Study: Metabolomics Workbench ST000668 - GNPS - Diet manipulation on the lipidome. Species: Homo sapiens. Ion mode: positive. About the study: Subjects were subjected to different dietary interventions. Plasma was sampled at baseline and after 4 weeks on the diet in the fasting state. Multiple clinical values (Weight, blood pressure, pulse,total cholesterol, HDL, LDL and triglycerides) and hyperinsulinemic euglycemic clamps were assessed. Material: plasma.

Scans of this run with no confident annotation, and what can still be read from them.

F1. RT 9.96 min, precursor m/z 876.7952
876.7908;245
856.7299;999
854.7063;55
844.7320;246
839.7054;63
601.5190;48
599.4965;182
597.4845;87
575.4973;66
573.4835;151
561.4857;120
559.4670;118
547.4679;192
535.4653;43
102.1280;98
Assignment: Ion formula probably C55H106NO6+. Some main peaks are unassigned, so the spectrum may be mixed.

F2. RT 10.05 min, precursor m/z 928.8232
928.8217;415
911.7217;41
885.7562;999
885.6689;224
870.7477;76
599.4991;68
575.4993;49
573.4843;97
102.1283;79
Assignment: The ion is C59H110NO6+. A better scan would help confirm this. Some main peaks are unassigned, so the spectrum may be mixed.

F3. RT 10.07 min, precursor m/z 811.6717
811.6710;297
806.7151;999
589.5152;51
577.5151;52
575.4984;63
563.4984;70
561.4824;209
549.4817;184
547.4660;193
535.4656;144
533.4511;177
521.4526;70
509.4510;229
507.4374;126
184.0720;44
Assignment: Ion formula probably C50H92NaO6+. This ion alone may not settle the call.

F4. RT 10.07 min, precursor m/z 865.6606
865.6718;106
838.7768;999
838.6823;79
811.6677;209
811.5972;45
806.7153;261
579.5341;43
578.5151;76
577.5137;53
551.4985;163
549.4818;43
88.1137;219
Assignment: Ion formula probably C53H94KO6+. This ion alone may not settle the call. Some main peaks are unassigned, so the spectrum may be mixed.

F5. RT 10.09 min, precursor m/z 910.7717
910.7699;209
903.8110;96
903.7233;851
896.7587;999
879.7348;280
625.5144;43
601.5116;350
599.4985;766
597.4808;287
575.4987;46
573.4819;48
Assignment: Ion formula probably C58H102NO6+. The selected precursor is its M+2 isotope peak.

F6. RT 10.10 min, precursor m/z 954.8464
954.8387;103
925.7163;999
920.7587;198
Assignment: Ion formula probably C61H112NO6+. A better scan would help confirm this. Some main peaks are unassigned, so the spectrum may be mixed.

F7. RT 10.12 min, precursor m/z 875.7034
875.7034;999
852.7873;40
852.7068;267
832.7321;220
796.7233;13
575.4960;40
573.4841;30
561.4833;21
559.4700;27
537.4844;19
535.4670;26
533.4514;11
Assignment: Ion formula probably C55H96NaO6+. A better scan would help confirm this.

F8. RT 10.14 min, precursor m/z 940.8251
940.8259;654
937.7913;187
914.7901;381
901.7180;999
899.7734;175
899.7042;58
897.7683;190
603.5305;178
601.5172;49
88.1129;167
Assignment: Ion formula probably C60H110NO6+. Some main peaks are unassigned, so the spectrum may be mixed.

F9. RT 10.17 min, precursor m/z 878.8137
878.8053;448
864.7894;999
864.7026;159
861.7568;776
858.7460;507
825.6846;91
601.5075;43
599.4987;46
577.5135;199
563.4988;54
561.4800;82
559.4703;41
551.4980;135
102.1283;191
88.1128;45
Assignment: Ion formula probably C55H108NO6+. Some main peaks are unassigned, so the spectrum may be mixed.

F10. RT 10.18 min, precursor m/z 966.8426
966.8307;536
904.8221;999 "C61H108O4+•"
904.7268;213
892.8132;318 "C59H106NO4+ (loss of C3H6O2)"
887.7722;99
878.7162;65
577.5137;122
575.4974;57
88.1128;90
Assignment: Ion formula probably C62H112NO6+. Class: Glycerolipids. Estimated probability 0.76.

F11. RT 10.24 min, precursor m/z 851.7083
851.7044;999 "precursor"
846.7463;33
829.7233;20
601.5141;131 "C37H70NaO4+"
577.5129;36 "C35H70NaO4+"
575.4995;279
573.4834;390 "C35H66NaO4+"
551.4995;108
549.4841;314
547.4678;156 "C33H64NaO4+"
523.4683;16
Assignment: Likely formula C53H96O6 ([M+Na]+, ion C53H96NaO6+). Estimated probability 0.70.

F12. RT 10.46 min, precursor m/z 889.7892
889.7902;553 "precursor"
603.5271;144 "C34H71N2O6+"
601.5134;999 "C34H69N2O6+"
590.5165;47
577.5136;886 "C32H69N2O6+"
575.4979;943 "C32H67N2O6+"
Assignment: Ion formula probably C55H105N2O6+. This ion alone may not settle the call. Estimated probability 0.58.

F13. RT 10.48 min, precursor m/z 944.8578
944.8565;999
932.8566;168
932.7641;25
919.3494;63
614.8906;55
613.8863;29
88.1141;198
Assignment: Ion formula probably C60H114NO6+.

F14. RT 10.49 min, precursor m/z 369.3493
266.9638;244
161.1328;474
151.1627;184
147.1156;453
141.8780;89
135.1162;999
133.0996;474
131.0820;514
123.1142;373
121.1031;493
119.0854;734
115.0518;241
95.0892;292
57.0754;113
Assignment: Small ions: 161.1328 C12H17+, 135.1162 C10H15+, 119.0854 C9H11+.

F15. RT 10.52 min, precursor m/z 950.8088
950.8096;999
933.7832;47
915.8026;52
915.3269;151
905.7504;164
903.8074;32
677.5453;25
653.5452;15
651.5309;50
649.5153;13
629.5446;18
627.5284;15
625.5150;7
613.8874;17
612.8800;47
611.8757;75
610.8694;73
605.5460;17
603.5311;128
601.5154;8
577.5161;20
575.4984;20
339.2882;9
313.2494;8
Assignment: The ion is C61H108NO6+. A better scan would help confirm this.

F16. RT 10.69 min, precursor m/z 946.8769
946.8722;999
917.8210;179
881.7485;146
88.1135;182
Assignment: Ion formula probably C60H116NO6+. A better scan would help confirm this.
